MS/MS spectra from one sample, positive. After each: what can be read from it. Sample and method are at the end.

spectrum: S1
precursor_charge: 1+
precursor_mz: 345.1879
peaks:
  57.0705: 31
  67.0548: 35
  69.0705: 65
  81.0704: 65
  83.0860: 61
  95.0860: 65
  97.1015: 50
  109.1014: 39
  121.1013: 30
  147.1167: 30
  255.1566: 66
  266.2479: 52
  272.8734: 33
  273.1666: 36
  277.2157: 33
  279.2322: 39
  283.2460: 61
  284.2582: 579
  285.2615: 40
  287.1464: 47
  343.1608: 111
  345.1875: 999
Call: Fragments with one fitting formula: 121.1013 C9H13+, 109.1014 C8H13+, 97.1015 C7H13+, 95.0860 C7H11+, 83.0860 C6H11+, 81.0704 C6H9+, 69.0705 C5H9+, 67.0548 C5H7+, 57.0705 C4H9+. Retention 65.5 min.

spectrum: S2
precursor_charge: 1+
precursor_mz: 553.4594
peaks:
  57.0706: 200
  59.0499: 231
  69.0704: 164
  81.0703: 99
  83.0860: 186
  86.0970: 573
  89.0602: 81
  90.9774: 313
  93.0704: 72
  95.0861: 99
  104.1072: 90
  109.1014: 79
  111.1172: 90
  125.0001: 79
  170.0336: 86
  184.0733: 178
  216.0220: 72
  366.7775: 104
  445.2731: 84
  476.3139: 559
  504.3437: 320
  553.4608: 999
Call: Fragments with one fitting formula: 111.1172 C8H15+, 109.1014 C8H13+, 104.1072 C5H14NO+, 95.0861 C7H11+, 93.0704 C7H9+, 89.0602 C4H9O2+, 86.0970 C5H12N+, 83.0860 C6H11+, 81.0703 C6H9+, 69.0704 C5H9+. Retention 65.9 min.

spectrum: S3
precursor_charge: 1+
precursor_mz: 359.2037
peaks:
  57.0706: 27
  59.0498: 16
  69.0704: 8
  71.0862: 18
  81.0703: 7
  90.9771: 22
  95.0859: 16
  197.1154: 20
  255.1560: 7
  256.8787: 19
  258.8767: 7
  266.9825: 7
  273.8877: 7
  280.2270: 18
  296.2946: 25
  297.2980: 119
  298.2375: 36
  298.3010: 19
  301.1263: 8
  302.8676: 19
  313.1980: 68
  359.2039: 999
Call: Fragments with one fitting formula: 95.0859 C7H11+, 81.0703 C6H9+, 71.0862 C5H11+, 69.0704 C5H9+, 59.0498 C3H7O+. Retention 65.7 min.

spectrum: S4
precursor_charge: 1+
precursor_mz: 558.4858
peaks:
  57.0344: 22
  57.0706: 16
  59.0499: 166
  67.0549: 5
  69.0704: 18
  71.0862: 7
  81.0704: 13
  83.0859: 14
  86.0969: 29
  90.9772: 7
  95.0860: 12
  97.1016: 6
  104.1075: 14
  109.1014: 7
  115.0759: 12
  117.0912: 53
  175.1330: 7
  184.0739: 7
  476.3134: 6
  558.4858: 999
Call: Likely the lipid Cer 34:2;O2 (C34H65NO3, [M+Na]+). Another ion of the same compound would help confirm this. Confidence 0.73. Retention 65.8 min.
Assigned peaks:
  57.0344 = C3H5O+
  57.0706 = C4H9+
  59.0499 = C3H7O+
  69.0704 = C5H9+
  71.0862 = C5H11+
  81.0704 = C6H9+
  83.0859 = C6H11+
  86.0969 = C5H12N+
  95.0860 = C7H11+
  104.1075 = C5H14NO+
  109.1014 = C8H13+
  115.0759 = C6H11O2+
  117.0912 = C6H13O2+
  175.1330 = C9H19O3+
  558.4858 = C34H65NNaO3+ precursor

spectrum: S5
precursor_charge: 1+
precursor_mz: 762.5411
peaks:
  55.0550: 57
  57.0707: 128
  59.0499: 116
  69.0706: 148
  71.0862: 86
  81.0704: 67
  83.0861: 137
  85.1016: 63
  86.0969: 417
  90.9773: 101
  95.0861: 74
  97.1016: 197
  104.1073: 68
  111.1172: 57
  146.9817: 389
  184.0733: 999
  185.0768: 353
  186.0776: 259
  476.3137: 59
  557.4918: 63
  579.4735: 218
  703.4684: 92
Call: Tentative composition C42H78NNaO7P+. Another ion of the same compound would help confirm this. Confidence 0.83. Retention 65.9 min.
Assigned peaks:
  55.0550 = C4H7+
  57.0707 = C4H9+
  59.0499 = C3H7O+
  69.0706 = C5H9+
  71.0862 = C5H11+
  81.0704 = C6H9+
  83.0861 = C6H11+
  85.1016 = C6H13+
  86.0969 = C5H12N+
  95.0861 = C7H11+
  97.1016 = C7H13+
  104.1073 = C5H14NO+
  111.1172 = C8H15+
  146.9817 = C2H5NaO4P+
  557.4918 = C35H66NaO3+
  703.4684 = C39H69NaO7P+

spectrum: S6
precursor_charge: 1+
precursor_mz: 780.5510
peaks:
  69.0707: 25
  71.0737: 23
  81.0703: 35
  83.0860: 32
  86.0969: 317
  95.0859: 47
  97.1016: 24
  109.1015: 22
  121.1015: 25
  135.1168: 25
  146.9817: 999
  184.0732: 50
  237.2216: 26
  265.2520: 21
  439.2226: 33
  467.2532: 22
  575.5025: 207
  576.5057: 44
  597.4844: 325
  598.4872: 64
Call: Likely formula C42H80NO8P ([M+Na]+, ion C42H80NNaO8P+). Class: Glycerophospholipids. Confidence 0.84. Retention 65.9 min.
Assigned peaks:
  86.0969 = C5H12N+
  95.0859 = C7H11+
  146.9817 = C2H5NaO4P+
  575.5025 = C35H68NaO4+

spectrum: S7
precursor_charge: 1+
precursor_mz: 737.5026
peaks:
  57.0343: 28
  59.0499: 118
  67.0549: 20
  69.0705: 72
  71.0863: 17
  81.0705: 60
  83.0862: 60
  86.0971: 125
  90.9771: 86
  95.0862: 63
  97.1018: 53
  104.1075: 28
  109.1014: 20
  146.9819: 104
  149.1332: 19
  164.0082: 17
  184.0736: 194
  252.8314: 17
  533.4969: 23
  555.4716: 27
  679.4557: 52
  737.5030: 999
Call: Fragments with one fitting formula: 149.1332 C11H17+, 109.1014 C8H13+, 104.1075 C5H14NO+, 97.1018 C7H13+, 95.0862 C7H11+, 86.0971 C5H12N+, 83.0862 C6H11+, 81.0705 C6H9+, 69.0705 C5H9+, 67.0549 C5H7+. Retention 65.8 min.

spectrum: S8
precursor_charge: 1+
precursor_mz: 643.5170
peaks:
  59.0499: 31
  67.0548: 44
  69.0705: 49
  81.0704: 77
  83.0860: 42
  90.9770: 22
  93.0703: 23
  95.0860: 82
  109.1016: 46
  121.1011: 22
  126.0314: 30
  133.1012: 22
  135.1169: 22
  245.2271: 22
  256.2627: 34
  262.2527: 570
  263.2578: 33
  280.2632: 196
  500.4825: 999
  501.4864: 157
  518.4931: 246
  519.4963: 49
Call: Tentatively CCCCCCCCCC=CCCC=CC(O)C(COP(=O)(O)CCN)NC(=O)CCCCCCCCCCCCCCC or a related isomer (C36H71N2O5P, [M+H]+). Class: Sphingolipids. Confidence 0.52. Retention 65.9 min.
Candidates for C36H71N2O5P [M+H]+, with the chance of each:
  CCCCCCCCCC=CCCC=CC(O)C(COP(=O)(O)CCN)NC(=O)CCCCCCCCCCCCCCC: 28%
  other: 72%
Assigned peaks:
  67.0548 = C5H7+
  69.0705 = C5H9+
  81.0704 = C6H9+
  83.0860 = C6H11+
  95.0860 = C7H11+
  109.1016 = C8H13+
  262.2527 = C18H32N+
  500.4825 = C34H62NO+
  518.4931 = C34H64NO2+

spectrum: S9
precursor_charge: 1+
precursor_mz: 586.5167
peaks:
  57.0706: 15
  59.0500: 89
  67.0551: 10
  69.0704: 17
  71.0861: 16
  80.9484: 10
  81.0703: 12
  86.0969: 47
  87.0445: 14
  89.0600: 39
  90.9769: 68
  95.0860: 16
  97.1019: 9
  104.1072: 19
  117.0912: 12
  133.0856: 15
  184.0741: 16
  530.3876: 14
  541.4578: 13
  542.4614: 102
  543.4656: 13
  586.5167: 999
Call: Tentative composition C36H69NNaO3+. Another ion of the same compound would help confirm this. Confidence 0.67. Retention 65.8 min.
Assigned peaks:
  57.0706 = C4H9+
  59.0500 = C3H7O+
  67.0551 = C5H7+
  69.0704 = C5H9+
  71.0861 = C5H11+
  81.0703 = C6H9+
  86.0969 = C5H12N+
  87.0445 = C4H7O2+
  95.0860 = C7H11+
  97.1019 = C7H13+
  104.1072 = C5H14NO+
  117.0912 = C6H13O2+
  586.5167 = C36H69NNaO3+ precursor

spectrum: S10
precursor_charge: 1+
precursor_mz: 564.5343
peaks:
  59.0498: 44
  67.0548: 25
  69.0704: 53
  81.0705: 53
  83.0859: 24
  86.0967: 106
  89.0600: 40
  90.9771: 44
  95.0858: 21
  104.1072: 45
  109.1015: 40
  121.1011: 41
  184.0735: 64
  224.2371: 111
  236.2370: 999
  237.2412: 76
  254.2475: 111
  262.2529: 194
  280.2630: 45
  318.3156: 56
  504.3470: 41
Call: Tentatively the lipid Cer 36:2;O2 (C36H69NO3, [M+H]+). Confidence 0.51. Retention 65.5 min.
Assigned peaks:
  59.0498 = C3H7O+
  69.0704 = C5H9+
  81.0705 = C6H9+
  86.0967 = C5H12N+
  104.1072 = C5H14NO+
  109.1015 = C8H13+
  121.1011 = C9H13+
  224.2371 = C15H30N+
  236.2370 = C16H30N+
  262.2529 = C18H32N+
  318.3156 = C22H40N+

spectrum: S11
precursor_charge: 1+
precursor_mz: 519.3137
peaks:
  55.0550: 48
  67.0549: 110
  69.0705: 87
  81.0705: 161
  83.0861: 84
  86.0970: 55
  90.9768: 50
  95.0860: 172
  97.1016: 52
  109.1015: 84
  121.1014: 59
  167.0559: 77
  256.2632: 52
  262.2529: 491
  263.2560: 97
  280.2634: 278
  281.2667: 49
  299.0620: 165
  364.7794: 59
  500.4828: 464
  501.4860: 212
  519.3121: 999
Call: Fragments with one fitting formula: 121.1014 C9H13+, 109.1015 C8H13+, 97.1016 C7H13+, 95.0860 C7H11+, 86.0970 C5H12N+, 83.0861 C6H11+, 81.0705 C6H9+, 69.0705 C5H9+, 67.0549 C5H7+. Retention 65.6 min.

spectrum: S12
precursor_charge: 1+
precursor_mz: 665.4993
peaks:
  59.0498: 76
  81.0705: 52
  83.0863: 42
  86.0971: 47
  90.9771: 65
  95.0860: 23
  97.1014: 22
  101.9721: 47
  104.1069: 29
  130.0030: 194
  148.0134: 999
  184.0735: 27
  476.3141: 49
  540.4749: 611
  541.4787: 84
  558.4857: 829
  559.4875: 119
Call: The ion is C36H71N2NaO5P+. Another ion of the same compound would help confirm this. Retention 65.7 min.

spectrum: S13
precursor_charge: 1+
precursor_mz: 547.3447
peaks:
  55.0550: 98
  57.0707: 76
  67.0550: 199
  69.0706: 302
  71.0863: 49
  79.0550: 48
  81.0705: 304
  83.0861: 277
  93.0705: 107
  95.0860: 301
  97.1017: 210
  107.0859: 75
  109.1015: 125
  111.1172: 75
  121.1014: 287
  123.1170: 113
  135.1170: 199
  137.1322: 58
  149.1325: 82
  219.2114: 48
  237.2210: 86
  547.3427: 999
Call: Ranked ion formulas (unconfirmed): C32H51O5S+ 0.37. Fragments with one fitting formula: 149.1325 C11H17+, 135.1170 C10H15+, 123.1170 C9H15+, 121.1014 C9H13+, 111.1172 C8H15+, 109.1015 C8H13+, 107.0859 C8H11+, 97.1017 C7H13+, 95.0860 C7H11+, 93.0705 C7H9+, 83.0861 C6H11+, 81.0705 C6H9+, 79.0550 C6H7+, 71.0863 C5H11+, 69.0706 C5H9+, 67.0550 C5H7+. Retention 65.8 min.

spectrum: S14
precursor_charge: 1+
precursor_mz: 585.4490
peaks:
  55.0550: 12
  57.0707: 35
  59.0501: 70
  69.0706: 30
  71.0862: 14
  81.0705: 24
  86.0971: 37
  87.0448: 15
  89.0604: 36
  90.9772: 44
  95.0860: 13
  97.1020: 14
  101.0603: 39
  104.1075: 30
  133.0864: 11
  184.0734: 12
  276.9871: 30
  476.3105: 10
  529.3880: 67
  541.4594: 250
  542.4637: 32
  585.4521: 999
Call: Precursor loses C4H8 to 529.3880. Fragments with one fitting formula: 104.1075 C5H14NO+, 101.0603 C5H9O2+, 97.1020 C7H13+, 95.0860 C7H11+, 89.0604 C4H9O2+, 87.0448 C4H7O2+, 86.0971 C5H12N+, 81.0705 C6H9+, 71.0862 C5H11+, 69.0706 C5H9+. Retention 65.8 min.

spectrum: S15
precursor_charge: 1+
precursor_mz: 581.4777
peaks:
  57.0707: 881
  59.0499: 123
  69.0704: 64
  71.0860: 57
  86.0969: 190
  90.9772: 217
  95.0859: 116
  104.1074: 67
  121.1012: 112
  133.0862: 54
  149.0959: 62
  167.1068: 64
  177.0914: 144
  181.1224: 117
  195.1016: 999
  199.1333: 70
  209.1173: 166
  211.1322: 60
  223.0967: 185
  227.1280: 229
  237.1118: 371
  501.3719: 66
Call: Fragments with one fitting formula: 133.0862 C6H13O3+, 121.1012 C9H13+, 104.1074 C5H14NO+, 95.0859 C7H11+, 86.0969 C5H12N+, 71.0860 C5H11+, 69.0704 C5H9+, 59.0499 C3H7O+. Retention 65.7 min.

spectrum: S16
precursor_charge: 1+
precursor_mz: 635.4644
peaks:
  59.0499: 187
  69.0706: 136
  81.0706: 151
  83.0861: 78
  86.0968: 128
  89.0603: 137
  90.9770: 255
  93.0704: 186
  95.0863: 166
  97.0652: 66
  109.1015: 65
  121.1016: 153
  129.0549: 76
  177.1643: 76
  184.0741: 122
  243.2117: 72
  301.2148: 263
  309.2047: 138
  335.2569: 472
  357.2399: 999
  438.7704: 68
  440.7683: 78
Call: Fragments with one fitting formula: 129.0549 C6H9O3+, 121.1016 C9H13+, 109.1015 C8H13+, 97.0652 C6H9O+, 95.0863 C7H11+, 93.0704 C7H9+, 89.0603 C4H9O2+, 86.0968 C5H12N+, 83.0861 C6H11+, 81.0706 C6H9+, 69.0706 C5H9+. Retention 65.8 min.

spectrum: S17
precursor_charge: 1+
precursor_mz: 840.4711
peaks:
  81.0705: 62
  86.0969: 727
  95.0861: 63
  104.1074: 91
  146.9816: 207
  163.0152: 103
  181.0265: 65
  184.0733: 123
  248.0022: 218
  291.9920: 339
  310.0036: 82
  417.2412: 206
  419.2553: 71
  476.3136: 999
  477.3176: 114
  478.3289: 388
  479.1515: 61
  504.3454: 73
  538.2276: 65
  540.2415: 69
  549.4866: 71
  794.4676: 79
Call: Fragments with one fitting formula: 104.1074 C5H14NO+, 95.0861 C7H11+, 86.0969 C5H12N+, 81.0705 C6H9+. Retention 65.5 min.

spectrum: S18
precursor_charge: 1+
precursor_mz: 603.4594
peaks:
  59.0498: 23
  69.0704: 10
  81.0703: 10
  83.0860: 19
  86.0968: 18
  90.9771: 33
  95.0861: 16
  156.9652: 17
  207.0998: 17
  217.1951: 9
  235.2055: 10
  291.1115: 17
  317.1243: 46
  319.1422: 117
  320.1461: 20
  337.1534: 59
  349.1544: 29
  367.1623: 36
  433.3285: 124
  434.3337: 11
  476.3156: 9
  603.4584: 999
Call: Fragments with one fitting formula: 95.0861 C7H11+, 86.0968 C5H12N+, 83.0860 C6H11+, 81.0703 C6H9+, 69.0704 C5H9+, 59.0498 C3H7O+. Retention 65.6 min.

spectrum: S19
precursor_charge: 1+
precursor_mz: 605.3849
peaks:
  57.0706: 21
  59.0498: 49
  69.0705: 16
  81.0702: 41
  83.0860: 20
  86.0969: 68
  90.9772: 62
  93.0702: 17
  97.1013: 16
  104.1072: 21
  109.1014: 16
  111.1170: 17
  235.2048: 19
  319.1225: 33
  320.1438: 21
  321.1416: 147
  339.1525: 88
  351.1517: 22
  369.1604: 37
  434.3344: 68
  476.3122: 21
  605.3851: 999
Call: Fragments with one fitting formula: 111.1170 C8H15+, 109.1014 C8H13+, 104.1072 C5H14NO+, 97.1013 C7H13+, 93.0702 C7H9+, 86.0969 C5H12N+, 83.0860 C6H11+, 81.0702 C6H9+, 69.0705 C5H9+, 59.0498 C3H7O+. Retention 65.6 min.

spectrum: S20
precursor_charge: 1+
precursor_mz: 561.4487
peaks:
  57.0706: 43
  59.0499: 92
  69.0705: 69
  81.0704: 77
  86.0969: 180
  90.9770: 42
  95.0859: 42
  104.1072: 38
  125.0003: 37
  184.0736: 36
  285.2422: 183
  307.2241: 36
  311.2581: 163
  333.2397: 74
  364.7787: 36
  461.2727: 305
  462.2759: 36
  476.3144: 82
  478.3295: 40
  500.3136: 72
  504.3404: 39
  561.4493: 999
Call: Fragments with one fitting formula: 104.1072 C5H14NO+, 95.0859 C7H11+, 86.0969 C5H12N+, 81.0704 C6H9+, 69.0705 C5H9+, 59.0499 C3H7O+, 57.0706 C4H9+. Retention 65.5 min.

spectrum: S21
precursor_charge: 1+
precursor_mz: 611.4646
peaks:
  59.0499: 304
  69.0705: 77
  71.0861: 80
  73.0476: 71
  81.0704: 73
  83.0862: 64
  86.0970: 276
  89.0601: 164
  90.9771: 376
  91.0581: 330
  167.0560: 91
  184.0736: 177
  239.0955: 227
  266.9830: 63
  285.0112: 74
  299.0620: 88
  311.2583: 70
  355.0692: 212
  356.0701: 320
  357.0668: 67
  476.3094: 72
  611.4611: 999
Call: Fragments with one fitting formula: 89.0601 C4H9O2+, 86.0970 C5H12N+, 83.0862 C6H11+, 81.0704 C6H9+, 71.0861 C5H11+, 69.0705 C5H9+. Retention 65.8 min.

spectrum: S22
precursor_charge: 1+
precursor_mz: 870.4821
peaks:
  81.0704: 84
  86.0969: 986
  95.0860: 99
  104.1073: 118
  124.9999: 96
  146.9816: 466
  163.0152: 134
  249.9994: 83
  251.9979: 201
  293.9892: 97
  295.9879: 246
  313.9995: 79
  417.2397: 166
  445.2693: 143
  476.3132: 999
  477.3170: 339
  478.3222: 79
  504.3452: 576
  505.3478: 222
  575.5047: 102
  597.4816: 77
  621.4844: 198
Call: Fragments with one fitting formula: 104.1073 C5H14NO+, 95.0860 C7H11+, 86.0969 C5H12N+, 81.0704 C6H9+. Retention 65.7 min.

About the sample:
Species: Bathymodiolus puteoserpentis
Acquired on: Q Exactive
Preparation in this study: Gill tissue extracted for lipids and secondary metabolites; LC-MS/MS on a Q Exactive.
Material: gill tissue
Dataset: Bathymodiolus comp
Keywords: metabolomics
